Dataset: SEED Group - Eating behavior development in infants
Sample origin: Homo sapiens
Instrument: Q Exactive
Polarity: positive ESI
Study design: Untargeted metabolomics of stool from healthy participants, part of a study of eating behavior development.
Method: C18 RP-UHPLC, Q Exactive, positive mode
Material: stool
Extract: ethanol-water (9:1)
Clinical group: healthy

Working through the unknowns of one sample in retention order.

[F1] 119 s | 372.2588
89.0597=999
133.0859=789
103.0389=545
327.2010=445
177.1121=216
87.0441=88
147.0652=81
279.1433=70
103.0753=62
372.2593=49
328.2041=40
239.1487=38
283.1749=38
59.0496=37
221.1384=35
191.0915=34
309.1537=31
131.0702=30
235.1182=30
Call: C16H38NO8+; most likely C16H34O8 as [M+NH4]+. No structure assigned.
Peak formulas, by exact mass: 87.0441 C4H7O2+; 89.0597 C4H9O2+; 103.0389 C4H7O3+; 103.0753 C5H11O2+; 147.0652 C6H11O4+; 177.1121 C8H17O4+; 327.2010 C14H31O8+; 372.2593 C16H38NO8+ precursor
Possible structures for C16H34O8 [M+NH4]+ (probability): CCOCCOCCOCCOCCOCCOCCOCCO (13%); not listed (87%)

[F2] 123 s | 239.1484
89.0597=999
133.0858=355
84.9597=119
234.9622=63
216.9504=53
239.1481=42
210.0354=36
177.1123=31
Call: [M+H]+ of C10H22O6, probably pentaethylene glycol, OCCOCCOCCOCCOCCO. Likely class: Organooxygen compounds.
Peak formulas, by exact mass: 89.0597 C4H9O2+ from *CCOCCO; 239.1481 C10H23O6+ precursor
Possible structures for C10H22O6 [M+H]+ (probability): pentaethylene glycol, OCCOCCOCCOCCOCCO (86%); not listed (14%)

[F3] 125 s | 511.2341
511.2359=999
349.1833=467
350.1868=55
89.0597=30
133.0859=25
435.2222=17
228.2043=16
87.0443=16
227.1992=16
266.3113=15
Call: Tentative composition C20H40NaO13+. Another ion of the same compound would help confirm this.
Peak formulas, by exact mass: 89.0597 C4H9O2+; 349.1833 C14H30NaO8+; 511.2359 C20H40NaO13+ precursor

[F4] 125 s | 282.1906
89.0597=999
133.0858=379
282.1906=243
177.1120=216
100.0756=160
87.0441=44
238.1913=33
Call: [M+NH4]+ of C12H24O6, probably 18-Crown-6, C1COCCOCCOCCOCCOCCO1. Likely class: Organooxygen compounds.
Peak formulas, by exact mass: 87.0441 C4H7O2+; 89.0597 C4H9O2+; 177.1120 C8H17O4+; 282.1906 C12H28NO6+ precursor
Possible structures for C12H24O6 [M+NH4]+ (probability): 18-Crown-6, C1COCCOCCOCCOCCOCCO1 (78%); not listed (22%)

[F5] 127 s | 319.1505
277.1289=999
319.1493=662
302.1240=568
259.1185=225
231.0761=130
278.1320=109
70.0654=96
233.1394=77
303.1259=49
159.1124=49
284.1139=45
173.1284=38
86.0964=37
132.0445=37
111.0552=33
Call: Tentative composition C14H19N6O3+.
Peak formulas, by exact mass: 70.0654 C4H8N+; 159.1124 C7H15N2O2+; 231.0761 C12H11N2O3+; 233.1394 C12H17N4O+; 259.1185 C13H15N4O2+; 277.1289 C13H17N4O3+; 284.1139 C14H14N5O2+; 302.1240 C14H16N5O3+; 319.1493 C14H19N6O3+ precursor

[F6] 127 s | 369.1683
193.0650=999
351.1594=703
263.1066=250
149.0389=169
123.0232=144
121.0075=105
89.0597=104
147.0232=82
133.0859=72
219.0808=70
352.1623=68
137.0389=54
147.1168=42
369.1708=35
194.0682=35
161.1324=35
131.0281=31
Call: Candidate ion formulas, none certain: C22H25O5+ 0.81; C14H29N2O7S+ 0.15. Assuming C22H25O5+: assigned ions: 351.1594 C22H23O4+, 263.1066 C18H15O2+, 219.0808 C16H11O+, 193.0650 C14H9O+, 147.1168 C11H15+. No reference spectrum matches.

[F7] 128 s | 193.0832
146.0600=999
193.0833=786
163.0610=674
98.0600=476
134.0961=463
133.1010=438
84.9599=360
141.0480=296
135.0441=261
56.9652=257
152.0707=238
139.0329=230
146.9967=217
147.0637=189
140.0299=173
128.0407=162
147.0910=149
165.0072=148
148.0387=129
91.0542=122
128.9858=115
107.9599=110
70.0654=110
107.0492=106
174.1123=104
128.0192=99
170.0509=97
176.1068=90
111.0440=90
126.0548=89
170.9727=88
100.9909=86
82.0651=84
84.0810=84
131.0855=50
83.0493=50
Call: Small ions: 152.0707 C8H10NO2+, 147.0910 C9H11N2+, 126.0548 C6H8NO2+, 111.0440 C6H7O2+, 98.0600 C5H8NO+, 83.0493 C5H7O+, 82.0651 C5H8N+, 70.0654 C4H8N+. No formula scored well. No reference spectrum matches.

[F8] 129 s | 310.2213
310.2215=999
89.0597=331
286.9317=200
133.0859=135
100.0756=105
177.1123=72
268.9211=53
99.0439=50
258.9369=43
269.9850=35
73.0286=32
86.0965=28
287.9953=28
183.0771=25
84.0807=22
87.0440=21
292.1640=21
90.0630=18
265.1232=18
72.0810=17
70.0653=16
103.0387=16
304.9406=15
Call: Tentative composition C14H32NO6+. A better scan would help confirm this.
Peak formulas, by exact mass: 70.0653 C4H8N+; 72.0810 C4H10N+; 73.0286 C3H5O2+; 84.0807 C5H10N+; 86.0965 C5H12N+; 87.0440 C4H7O2+; 89.0597 C4H9O2+; 99.0439 C5H7O2+; 100.0756 C5H10NO+; 103.0387 C4H7O3+; 177.1123 C8H17O4+; 310.2215 C14H32NO6+ precursor
